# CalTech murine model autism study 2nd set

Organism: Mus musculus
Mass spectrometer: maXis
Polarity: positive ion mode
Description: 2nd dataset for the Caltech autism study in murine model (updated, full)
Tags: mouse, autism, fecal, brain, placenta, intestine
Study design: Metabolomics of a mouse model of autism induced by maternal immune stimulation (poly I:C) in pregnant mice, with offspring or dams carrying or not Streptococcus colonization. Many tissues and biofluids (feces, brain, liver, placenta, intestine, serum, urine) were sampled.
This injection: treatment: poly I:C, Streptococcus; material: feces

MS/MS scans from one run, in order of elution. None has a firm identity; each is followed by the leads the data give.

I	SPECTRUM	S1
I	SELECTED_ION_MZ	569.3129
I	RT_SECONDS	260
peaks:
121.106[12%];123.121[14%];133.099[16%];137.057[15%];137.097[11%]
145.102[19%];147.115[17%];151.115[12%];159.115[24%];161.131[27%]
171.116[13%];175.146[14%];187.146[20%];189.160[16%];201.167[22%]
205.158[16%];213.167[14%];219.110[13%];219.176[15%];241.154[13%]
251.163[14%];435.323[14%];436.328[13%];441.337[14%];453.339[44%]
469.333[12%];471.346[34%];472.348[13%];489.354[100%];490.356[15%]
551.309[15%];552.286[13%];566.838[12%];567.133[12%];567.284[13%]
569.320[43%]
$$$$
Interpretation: Tentative composition C30H49O8S+.

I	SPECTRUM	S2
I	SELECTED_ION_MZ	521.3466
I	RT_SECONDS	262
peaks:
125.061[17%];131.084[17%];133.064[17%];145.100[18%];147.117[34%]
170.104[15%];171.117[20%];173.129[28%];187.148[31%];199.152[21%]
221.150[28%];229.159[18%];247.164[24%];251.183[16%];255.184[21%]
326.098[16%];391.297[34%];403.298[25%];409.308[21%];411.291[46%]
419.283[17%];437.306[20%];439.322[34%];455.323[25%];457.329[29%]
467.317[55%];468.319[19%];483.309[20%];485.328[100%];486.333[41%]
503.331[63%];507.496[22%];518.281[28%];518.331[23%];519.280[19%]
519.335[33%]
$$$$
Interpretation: Precursor loses CH2O2 + H2O to 457.329. Tentative composition C30H49O7+.

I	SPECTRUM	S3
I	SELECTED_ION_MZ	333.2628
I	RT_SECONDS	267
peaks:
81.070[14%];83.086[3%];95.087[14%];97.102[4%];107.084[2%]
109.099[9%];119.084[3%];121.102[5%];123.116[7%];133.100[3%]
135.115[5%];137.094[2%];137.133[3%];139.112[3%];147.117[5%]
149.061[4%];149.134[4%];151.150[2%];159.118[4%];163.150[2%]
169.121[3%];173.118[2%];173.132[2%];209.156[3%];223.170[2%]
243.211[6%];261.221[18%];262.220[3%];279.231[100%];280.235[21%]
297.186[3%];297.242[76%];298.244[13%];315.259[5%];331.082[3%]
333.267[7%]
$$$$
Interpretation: Precursor loses 2 H2O to 297.242, 3 H2O to 279.231. Ion C18H37O5+, likely [M+H]+ of C18H36O5; structure open. A better scan would help confirm this. Confidence 0.75.

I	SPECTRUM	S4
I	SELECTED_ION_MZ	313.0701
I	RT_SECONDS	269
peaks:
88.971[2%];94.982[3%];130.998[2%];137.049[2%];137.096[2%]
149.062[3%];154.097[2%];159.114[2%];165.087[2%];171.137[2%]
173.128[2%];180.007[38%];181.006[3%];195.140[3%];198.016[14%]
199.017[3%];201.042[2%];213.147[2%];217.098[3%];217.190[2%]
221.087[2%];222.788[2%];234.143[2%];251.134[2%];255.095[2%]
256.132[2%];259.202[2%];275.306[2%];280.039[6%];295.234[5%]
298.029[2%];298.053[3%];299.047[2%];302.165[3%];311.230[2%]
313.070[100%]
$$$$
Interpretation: Tentative composition C17H13O6+.

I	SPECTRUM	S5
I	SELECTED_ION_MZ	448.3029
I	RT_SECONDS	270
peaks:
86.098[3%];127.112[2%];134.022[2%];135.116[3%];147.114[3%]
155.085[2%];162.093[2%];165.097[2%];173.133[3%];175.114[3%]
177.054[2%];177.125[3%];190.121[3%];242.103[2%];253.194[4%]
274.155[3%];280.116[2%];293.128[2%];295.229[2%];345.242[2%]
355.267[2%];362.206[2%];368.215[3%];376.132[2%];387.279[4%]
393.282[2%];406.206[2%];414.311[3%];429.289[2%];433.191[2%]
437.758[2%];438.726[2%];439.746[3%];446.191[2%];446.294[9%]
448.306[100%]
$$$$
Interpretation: Tentative composition C26H42NO5+. A better scan would help confirm this.

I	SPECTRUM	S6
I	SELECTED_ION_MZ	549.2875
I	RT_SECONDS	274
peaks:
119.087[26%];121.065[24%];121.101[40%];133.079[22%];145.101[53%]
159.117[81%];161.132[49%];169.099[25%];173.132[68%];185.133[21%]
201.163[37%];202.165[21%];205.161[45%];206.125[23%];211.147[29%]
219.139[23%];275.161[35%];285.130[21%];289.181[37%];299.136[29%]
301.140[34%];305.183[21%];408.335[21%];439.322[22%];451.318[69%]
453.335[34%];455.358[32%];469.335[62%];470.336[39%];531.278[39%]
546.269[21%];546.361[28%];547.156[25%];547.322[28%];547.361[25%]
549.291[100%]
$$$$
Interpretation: Precursor loses H2O to 531.278. Low-mass fragments fit 173.132 C13H17+, 159.117 C12H15+, 145.101 C11H13+.

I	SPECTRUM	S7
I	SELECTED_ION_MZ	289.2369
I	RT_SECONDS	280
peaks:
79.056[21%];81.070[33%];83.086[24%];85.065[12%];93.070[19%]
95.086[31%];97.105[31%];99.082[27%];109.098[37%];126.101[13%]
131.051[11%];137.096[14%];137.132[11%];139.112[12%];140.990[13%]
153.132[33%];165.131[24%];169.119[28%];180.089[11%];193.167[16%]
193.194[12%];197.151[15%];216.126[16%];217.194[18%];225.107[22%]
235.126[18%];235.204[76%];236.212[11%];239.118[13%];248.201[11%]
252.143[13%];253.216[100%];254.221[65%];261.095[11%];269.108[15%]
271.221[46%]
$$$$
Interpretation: Precursor loses 2 H2O to 253.216. Composition C16H33O4+; not identified further. Some main peaks are unassigned, so the spectrum may be mixed.

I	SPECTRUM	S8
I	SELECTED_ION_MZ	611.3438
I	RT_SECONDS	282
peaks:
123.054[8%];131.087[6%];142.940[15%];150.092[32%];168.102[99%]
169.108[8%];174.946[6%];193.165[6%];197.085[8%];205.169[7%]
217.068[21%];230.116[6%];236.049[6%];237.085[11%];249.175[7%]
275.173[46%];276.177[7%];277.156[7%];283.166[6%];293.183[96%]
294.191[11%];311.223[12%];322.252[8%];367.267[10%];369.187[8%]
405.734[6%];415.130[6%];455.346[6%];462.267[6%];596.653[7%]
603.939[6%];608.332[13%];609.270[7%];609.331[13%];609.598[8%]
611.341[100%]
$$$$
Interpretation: Ion C33H47N4O7+, likely [M+H]+ of C33H46N4O7; structure open. A better scan would help confirm this. Confidence 0.79.
